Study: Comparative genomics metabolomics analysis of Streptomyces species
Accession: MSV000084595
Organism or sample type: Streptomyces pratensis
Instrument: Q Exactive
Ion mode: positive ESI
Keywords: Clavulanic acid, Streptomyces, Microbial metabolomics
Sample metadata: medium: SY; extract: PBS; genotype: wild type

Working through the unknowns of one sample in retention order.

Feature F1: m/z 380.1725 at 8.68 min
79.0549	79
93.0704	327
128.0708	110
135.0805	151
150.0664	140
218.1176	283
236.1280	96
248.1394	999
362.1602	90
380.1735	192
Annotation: Low-mass fragments fit 135.0805 C9H11O+, 128.0708 C6H10NO2+, 93.0704 C7H9+, 79.0549 C6H7+. No confident formula. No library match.

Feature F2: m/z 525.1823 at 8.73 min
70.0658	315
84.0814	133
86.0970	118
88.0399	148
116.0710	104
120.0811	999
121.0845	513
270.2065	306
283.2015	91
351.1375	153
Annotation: Low-mass fragments fit 120.0811 C8H10N+, 116.0710 C5H10NO2+, 88.0399 C3H6NO2+, 86.0970 C5H12N+, 84.0814 C5H10N+, 70.0658 C4H8N+. No confident formula. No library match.

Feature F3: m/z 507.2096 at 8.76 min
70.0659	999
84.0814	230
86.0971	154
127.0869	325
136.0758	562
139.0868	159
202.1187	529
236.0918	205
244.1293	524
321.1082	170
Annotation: Ion C23H31N4O9+, likely [M+H]+ of C23H30N4O9; structure open. Estimated probability 0.78.
Annotated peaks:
- m/z 70.0659 C4H8N+
- m/z 84.0814 C5H10N+
- m/z 86.0971 C5H12N+
- m/z 127.0869 C6H11N2O+
- m/z 136.0758 C8H10NO+
- m/z 139.0868 C7H11N2O+
- m/z 202.1187 C8H16N3O3+
- m/z 236.0918 C12H14NO4+
- m/z 244.1293 C10H18N3O4+
- m/z 321.1082 C15H17N2O6+

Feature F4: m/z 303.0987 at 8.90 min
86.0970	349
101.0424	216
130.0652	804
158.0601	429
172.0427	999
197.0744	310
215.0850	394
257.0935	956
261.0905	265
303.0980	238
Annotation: Tentative composition C15H15N2O5+. A better scan would help confirm this. Estimated probability 0.85.
Annotated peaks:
- m/z 130.0652 C9H8N+
- m/z 158.0601 C10H8NO+
- m/z 257.0935 C14H13N2O3+
- m/z 303.0980 precursor

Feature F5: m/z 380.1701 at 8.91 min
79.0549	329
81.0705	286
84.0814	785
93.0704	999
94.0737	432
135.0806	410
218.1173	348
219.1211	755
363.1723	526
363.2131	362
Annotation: Tentative composition C19H26NO7+. Estimated probability 0.77.
Annotated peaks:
- m/z 79.0549 C6H7+
- m/z 81.0705 C6H9+
- m/z 84.0814 C5H10N+
- m/z 93.0704 C7H9+
- m/z 135.0806 C9H11O+
- m/z 218.1173 C13H16NO2+

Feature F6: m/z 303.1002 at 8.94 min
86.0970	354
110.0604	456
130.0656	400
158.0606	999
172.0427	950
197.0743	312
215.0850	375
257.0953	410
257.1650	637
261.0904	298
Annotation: Mass differences fit C2H2O to 261.0904, CH2O2 to 257.0953. Low-mass fragments fit 130.0656 C9H8N+, 110.0604 C6H8NO+, 86.0970 C5H12N+. No confident formula. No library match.

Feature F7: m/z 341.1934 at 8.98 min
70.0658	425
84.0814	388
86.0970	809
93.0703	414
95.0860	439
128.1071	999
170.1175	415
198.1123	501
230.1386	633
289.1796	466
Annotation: Low-mass fragments fit 128.1071 C7H14NO+, 95.0860 C7H11+, 93.0703 C7H9+, 86.0970 C5H12N+, 84.0814 C5H10N+, 70.0658 C4H8N+. No confident formula. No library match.

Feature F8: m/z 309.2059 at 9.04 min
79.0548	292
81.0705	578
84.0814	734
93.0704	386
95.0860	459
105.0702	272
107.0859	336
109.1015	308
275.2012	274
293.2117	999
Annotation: Low-mass fragments fit 109.1015 C8H13+, 107.0859 C8H11+, 105.0702 C8H9+, 95.0860 C7H11+, 93.0704 C7H9+, 84.0814 C5H10N+, 81.0705 C6H9+, 79.0548 C6H7+. No confident formula. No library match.
